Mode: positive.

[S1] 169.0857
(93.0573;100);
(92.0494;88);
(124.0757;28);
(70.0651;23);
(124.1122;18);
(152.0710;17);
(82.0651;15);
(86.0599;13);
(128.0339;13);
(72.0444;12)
Fragments with one fitting formula: 124.0757 C7H10NO+, 92.0494 C6H6N+. RT = 0.2 min

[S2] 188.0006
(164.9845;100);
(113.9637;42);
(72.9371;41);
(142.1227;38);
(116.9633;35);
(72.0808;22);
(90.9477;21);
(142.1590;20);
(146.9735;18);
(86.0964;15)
Reads as inorganic or metal-containing ion. Estimated probability 0.80. RT = 7.5 min

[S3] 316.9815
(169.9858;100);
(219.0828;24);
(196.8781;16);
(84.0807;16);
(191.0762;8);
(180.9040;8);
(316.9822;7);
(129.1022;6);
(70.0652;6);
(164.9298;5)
Reads as inorganic or metal-containing ion. A better scan would help confirm this. Estimated probability 0.52. RT = 0.3 min

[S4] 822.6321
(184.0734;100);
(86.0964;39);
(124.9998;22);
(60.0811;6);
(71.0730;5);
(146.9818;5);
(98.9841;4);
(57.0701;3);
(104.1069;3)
Probably PC O-40:5, C48H88NO7P, as [M+H]+. Estimated probability 0.89. RT = 3.6 min.
Assigned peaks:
  184.0734 = C5H15NO4P+
  124.9998 = C2H6O4P+
  98.9841 = H4O4P+
  86.0964 = C5H12N+
  60.0811 = C3H10N+

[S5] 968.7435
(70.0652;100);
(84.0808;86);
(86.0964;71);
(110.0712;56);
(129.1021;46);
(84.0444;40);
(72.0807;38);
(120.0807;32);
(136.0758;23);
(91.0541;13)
Fragments with one fitting formula: 136.0758 C8H10NO+, 129.1021 C6H13N2O+, 120.0807 C8H10N+, 110.0712 C5H8N3+, 91.0541 C7H7+, 86.0964 C5H12N+, 84.0808 C5H10N+, 84.0444 C4H6NO+, 72.0807 C4H10N+, 70.0652 C4H8N+. Commonly read as 136.0758 (tyrosine immonium), 120.0807 (phenylalanine immonium), 110.0712 (histidine immonium), though other structures fit. RT = 6.0 min

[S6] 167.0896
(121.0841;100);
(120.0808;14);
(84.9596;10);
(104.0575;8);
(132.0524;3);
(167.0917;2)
Ion formula probably C9H12NO2+. The selected precursor is its M+1 isotope peak. RT = 0.7 min

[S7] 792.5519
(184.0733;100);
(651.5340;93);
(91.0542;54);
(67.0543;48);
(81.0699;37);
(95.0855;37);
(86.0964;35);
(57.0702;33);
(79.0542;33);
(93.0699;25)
Ion formula probably C45H79NO8P+. Likely class: Glycerophospholipids. Estimated probability 0.85. RT = 3.7 min.
Assigned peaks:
  651.5340 = C43H71O4+
  184.0733 = C5H15NO4P+
  95.0855 = C7H11+
  93.0699 = C7H9+
  91.0542 = C7H7+
  86.0964 = C5H12N+
  81.0699 = C6H9+
  79.0542 = C6H7+
  67.0543 = C5H7+
  57.0702 = C4H9+

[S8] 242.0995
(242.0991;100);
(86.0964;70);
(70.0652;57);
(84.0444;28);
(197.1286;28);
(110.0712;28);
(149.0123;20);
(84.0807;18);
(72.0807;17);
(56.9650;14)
[M+Na]+ of C9H17NO5; best candidate, uncertain: pantothenic acid, CC(C)(CO)C(O)C(=O)NCCC(=O)O. Estimated probability 0.63. RT = 1.3 min.
Chance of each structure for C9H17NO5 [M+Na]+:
  pantothenic acid, CC(C)(CO)C(O)C(=O)NCCC(=O)O, p=0.63
  other, p=0.37
Assigned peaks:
  242.0991 = C9H17NNaO5+ (precursor)
  86.0964 = C5H12N+
  84.0807 = C5H10N+
  84.0444 = C4H6NO+
  72.0807 = C4H10N+
  70.0652 = C4H8N+

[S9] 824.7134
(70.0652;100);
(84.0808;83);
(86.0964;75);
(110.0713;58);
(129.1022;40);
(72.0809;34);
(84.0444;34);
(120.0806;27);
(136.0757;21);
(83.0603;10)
Fragments with one fitting formula: 136.0757 C8H10NO+, 129.1022 C6H13N2O+, 120.0806 C8H10N+, 110.0713 C5H8N3+, 86.0964 C5H12N+, 84.0808 C5H10N+, 84.0444 C4H6NO+, 83.0603 C4H7N2+, 72.0809 C4H10N+, 70.0652 C4H8N+. Commonly read as 136.0757 (tyrosine immonium), 120.0806 (phenylalanine immonium), 110.0713 (histidine immonium), though other structures fit. RT = 6.1 min

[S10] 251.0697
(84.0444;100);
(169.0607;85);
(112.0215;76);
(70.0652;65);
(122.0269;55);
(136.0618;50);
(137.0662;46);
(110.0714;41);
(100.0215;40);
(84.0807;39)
Mass differences fit C5H7NO3 to 122.0269. Formula candidates: C8H15N2O5S+ (score 0.90, explains 84%). The first would be C8H14N2O5S as [M+H]+. If C8H15N2O5S+: assigned ions: 169.0607 C7H9N2O3+, 122.0269 C3H8NO2S+, 112.0215 C5H6NS+, 100.0215 C4H6NS+, 84.0807 C5H10N+, 84.0444 C4H6NO+, 70.0652 C4H8N+. RT = 0.6 min

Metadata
Species: Mus musculus
MS platform: Q Exactive
Study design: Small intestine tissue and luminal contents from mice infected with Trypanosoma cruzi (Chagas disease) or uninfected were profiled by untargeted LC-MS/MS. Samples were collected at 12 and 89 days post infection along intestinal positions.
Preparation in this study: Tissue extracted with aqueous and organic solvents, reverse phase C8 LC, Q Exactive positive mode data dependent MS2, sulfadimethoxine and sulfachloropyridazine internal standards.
Sample: material: small intestine tissue; method: C8 reverse phase, positive mode, Q Exactive ddMS2; treatment: uninfected control; time: 12 days post infection; setting: ileum; distance from anus: 10 cm; health: healthy
Dataset: Mice GIMap Small-Intestine Positive
